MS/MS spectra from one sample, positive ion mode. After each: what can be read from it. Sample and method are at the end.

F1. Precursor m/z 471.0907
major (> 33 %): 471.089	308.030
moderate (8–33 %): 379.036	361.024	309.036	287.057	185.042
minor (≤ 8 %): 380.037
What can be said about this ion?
[M+Na]+ of C21H20O11; a weak lead is Kaempferol-3-O-glucoside, O=c1c(OC2OC(CO)C(O)C(O)C2O)c(-c2ccc(O)cc2)oc2cc(O)cc(O)c12 or something close to it. Likely class: Flavonoids. (p = 0.58). Eluted at 3.9 min.
Annotated peaks: 185.042 C6H10NaO5+; 308.030 C15H9NaO6+•; 309.036 C15H10NaO6+; 471.089 C21H20NaO11+ precursor
Possible structures for C21H20O11 [M+Na]+ (probability): Kaempferol-3-O-glucoside, O=c1c(OC2OC(CO)C(O)C(O)C2O)c(-c2ccc(O)cc2)oc2cc(O)cc(O)c12, p=0.58; O=c1c(OCC2OC(O)C(O)C(O)C2O)c(-c2ccc(O)cc2)oc2cc(O)cc(O)c12, p=0.05; something else, p=0.37

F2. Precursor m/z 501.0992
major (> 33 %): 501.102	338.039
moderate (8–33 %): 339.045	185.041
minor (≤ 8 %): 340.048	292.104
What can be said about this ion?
[M+Na]+ of C22H22O12; a weak lead is Isorhamnetin-3-O-glucoside, COc1cc(-c2oc3cc(O)cc(O)c3c(=O)c2OC2OC(CO)C(O)C(O)C2O)ccc1O or something close to it. Likely class: Flavonoids. (p = 0.64). Eluted at 4.0 min.
Annotated peaks: 185.041 C6H10NaO5+; 338.039 C16H11NaO7+•; 339.045 C16H12NaO7+; 501.102 C22H22NaO12+ precursor
Possible structures for C22H22O12 [M+Na]+ (probability): Isorhamnetin-3-O-glucoside, COc1cc(-c2oc3cc(O)cc(O)c3c(=O)c2OC2OC(CO)C(O)C(O)C2O)ccc1O, p=0.64; Rhamnetin 3-galactoside, COc1cc(O)c2c(=O)c(OC3OC(CO)C(O)C(O)C3O)c(-c3ccc(O)c(O)c3)oc2c1, p=0.20; something else, p=0.16

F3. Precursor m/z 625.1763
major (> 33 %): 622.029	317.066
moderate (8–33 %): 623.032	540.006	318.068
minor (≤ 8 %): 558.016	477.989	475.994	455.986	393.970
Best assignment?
Composition C28H33O16+; not identified further. Some main peaks are unassigned, so the spectrum may be mixed. Eluted at 4.0 min.

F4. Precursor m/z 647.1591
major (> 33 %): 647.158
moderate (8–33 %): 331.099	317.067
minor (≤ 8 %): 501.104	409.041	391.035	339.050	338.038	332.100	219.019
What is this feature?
C28H32NaO16+; most likely C28H32O16 as [M+Na]+. No structure assigned. Likely class: Flavonoids. (p = 0.98). Eluted at 4.0 min.
Annotated peaks: 331.099 C12H20NaO9+; 338.038 C16H11NaO7+•; 391.035 C10H15O16+; 409.041 C17H13O12+; 647.158 C28H32NaO16+ precursor
Possible structures for C28H32O16 [M+Na]+ (probability): Isorhamnetin 3-O-neohesperidoside, COc1cc(-c2oc3cc(O)cc(O)c3c(=O)c2OC2OC(CO)C(O)C(O)C2OC2OC(C)C(O)C(O)C2O)ccc1O, p=0.06; 7-O-Methylrutin, COc1cc(O)c2c(=O)c(OC3OC(COC4OC(C)C(O)C(O)C4O)C(O)C(O)C3O)c(-c3ccc(O)c(O)c3)oc2c1, p=0.04; something else, p=0.90

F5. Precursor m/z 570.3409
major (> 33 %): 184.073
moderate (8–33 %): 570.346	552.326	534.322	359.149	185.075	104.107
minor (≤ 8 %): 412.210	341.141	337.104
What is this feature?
Tentatively the lipid LPC 18:1;O3 (C26H52NO10P, [M+H]+). (p = 0.90). Eluted at 4.6 min.
Annotated peaks: 104.107 C5H14NO+; 184.073 C5H15NO4P+; 412.210 C17H35NO8P+; 552.326 C26H51NO9P+

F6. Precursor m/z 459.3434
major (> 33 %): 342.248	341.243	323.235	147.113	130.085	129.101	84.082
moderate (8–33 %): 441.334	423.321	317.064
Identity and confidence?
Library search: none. Formula candidates: C25H43N6O2+, score 0.09. Losses from the precursor: 2 H2O to 423.321. Fragments with one fitting formula: 147.113 C6H15N2O2+. Eluted at 4.4 min.

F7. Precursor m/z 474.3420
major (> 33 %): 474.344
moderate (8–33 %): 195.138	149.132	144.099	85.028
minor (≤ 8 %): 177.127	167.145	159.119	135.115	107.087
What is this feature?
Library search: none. Formula candidates: C25H48NO7+, score 0.34. Fragments with one fitting formula: 149.132 C11H17+, 85.028 C4H5O2+. Eluted at 4.8 min.

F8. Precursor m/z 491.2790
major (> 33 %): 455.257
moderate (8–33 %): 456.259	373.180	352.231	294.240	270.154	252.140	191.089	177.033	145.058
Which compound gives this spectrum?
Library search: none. No confident formula. Losses from the precursor: 2 H2O to 455.257. Eluted at 4.8 min.

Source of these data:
Source given for the study: food metagenome
Instrument: maXis
Sample: extract: ethanol; setting: food; material: lizard; food type: Lizard; method: C18 RP-UHPLC, positive mode, Bruker maXis Impact
Project: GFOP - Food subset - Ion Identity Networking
